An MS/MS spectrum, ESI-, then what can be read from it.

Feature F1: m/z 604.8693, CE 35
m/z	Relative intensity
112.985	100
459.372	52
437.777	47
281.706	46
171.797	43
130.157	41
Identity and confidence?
Reads as inorganic or metal-containing ion. It comes off at 70 s.

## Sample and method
Organism or sample type: Homo sapiens
Instrument: Obitrap ID-X Tribrid
Clinical group: deceased body donor
Decomposition stage: Fresh
Material: tibial bone
Time: 2-10 days (fresh, pre-placement)
Method: HILIC, negative ESI, metabolomics
Title: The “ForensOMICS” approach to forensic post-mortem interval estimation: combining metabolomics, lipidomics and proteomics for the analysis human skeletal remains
